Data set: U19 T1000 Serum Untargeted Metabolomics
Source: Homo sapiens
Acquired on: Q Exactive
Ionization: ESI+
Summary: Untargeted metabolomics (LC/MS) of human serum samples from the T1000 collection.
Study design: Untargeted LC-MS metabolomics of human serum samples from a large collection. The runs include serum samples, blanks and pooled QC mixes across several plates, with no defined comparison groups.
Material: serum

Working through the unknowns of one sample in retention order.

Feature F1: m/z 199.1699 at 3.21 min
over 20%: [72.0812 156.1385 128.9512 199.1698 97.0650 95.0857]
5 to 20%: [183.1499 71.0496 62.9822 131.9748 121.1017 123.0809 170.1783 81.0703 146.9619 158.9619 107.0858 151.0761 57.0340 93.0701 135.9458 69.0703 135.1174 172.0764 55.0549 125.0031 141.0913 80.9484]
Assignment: Assigned ions: 97.0650 C6H9O+, 95.0857 C7H11+. Ion formula probably C12H23O2+. Much of the strong signal is not assigned to this ion.

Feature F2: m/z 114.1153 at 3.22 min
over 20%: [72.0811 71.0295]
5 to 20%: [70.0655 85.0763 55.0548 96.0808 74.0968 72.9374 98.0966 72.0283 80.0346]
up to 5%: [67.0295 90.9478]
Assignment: Low-mass fragments fit 98.0966 C6H12N+, 85.0763 C4H9N2+, 74.0968 C4H12N+, 72.0811 C4H10N+, 70.0655 C4H8N+, 55.0548 C4H7+.

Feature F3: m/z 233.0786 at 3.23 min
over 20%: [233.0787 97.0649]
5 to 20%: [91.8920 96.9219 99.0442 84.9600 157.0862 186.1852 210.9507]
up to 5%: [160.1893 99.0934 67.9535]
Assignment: Ion formula C11H14NaO4+; adduct and structure open. A better scan would help confirm this.

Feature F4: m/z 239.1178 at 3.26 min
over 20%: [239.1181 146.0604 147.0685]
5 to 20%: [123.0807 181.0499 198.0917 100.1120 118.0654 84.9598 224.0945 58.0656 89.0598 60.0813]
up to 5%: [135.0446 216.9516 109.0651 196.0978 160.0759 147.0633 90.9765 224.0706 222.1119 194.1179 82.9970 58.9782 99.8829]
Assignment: Ion C15H15N2O+, likely [M+H]+ of C15H14N2O; structure open. A better scan would help confirm this. Confidence 0.83.
Chance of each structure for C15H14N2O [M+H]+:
  0.11 Semaxanib, Cc1cc(C)c(C=C2C(O)=Nc3ccccc32)[nH]1
  0.89 other

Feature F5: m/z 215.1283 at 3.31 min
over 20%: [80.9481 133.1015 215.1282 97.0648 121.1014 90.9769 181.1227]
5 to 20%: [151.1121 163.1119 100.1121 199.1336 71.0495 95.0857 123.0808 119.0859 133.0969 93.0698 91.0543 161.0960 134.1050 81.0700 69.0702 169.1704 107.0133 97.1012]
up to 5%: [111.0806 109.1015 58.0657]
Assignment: Mass differences fit CH2O2 + H2O to 151.1121. Ion formula probably C11H19O4+.

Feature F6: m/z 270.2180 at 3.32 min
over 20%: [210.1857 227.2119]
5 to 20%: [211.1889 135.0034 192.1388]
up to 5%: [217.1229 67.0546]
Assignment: Mass differences fit HNCO to 227.2119. Main product ions: 227.2119 C13H27N2O+, 210.1857 C13H24NO+, 192.1388 C12H18NO+, 67.0546 C5H7+. Ion C14H28N3O2+, likely [M+H]+ of C14H27N3O2; structure open. Confidence 0.86.

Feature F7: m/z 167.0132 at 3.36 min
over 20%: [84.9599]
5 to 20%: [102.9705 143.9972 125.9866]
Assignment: Reads as inorganic or metal-containing ion. Confidence 0.80.

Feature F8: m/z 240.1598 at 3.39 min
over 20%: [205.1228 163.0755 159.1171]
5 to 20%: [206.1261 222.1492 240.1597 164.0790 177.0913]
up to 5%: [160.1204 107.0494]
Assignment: Mass differences fit H2O + NH3 to 205.1228. Peaks explained: 222.1492 C13H20NO2+, 205.1228 C13H17O2+, 163.0755 C10H11O2+, 159.1171 C12H15+. Likely 2-Hydroxyibuprofen, CC(C(=O)O)c1ccc(CC(C)(C)O)cc1 (C13H18O3, [M+NH4]+). Class: Phenylpropanoic acids. Confidence 0.82.
Chance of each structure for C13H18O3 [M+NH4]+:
  0.82 2-Hydroxyibuprofen, CC(C(=O)O)c1ccc(CC(C)(C)O)cc1
  0.18 other

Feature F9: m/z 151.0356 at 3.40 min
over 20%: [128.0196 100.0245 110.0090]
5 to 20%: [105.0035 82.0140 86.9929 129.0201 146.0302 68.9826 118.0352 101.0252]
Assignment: Probably not a sample metabolite as such: magnesium adduct ion, MgC5H7N2O2+. Confidence 0.79.

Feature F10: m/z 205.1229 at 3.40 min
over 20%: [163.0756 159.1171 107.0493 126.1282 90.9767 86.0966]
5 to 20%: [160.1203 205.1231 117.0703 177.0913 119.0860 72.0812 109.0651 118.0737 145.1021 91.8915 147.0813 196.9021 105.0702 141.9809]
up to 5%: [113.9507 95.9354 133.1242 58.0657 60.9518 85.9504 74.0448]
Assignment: Mass differences fit C2H4 to 177.0913, C3H6 to 163.0756, CH2O2 to 159.1171. Low-mass fragments fit 159.1171 C12H15+, 126.1282 C8H16N+, 119.0860 C9H11+, 117.0703 C9H9+, 109.0651 C7H9O+, 107.0493 C7H7O+, 86.0966 C5H12N+, 72.0812 C4H10N+.

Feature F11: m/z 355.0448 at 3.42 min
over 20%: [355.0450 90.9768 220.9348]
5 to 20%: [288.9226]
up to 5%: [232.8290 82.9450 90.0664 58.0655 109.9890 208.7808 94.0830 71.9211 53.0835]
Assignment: Reads as inorganic or metal-containing ion. Confidence 0.80.

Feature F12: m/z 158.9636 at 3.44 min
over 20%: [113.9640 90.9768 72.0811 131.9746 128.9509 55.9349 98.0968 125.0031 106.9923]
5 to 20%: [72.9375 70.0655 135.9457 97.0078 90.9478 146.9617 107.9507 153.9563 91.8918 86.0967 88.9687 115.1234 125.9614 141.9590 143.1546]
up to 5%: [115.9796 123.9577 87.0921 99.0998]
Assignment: Unassigned.

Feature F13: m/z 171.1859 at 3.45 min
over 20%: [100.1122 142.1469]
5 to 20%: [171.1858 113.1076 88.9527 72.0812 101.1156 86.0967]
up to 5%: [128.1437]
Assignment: Peaks explained: 113.1076 C6H13N2+, 100.1122 C6H14N+, 72.0812 C4H10N+. Ion C10H23N2+, likely [M+H]+ of C10H22N2; structure open. Confidence 0.89.
Chance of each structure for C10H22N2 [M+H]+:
  0.17 N,N,N',N'-tetraethylethene-1,2-diamine, CCN(C=CN(CC)CC)CC
  0.83 other

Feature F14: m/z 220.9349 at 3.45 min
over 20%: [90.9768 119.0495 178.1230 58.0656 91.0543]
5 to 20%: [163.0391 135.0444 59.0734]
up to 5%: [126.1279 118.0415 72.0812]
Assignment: No annotation.

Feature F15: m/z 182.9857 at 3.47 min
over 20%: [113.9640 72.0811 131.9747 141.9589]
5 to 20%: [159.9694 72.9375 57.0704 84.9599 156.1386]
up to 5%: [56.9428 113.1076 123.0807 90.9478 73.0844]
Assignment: Probably not a sample metabolite as such: iron adduct ion, FeC5H7N2O2+. Confidence 0.82.
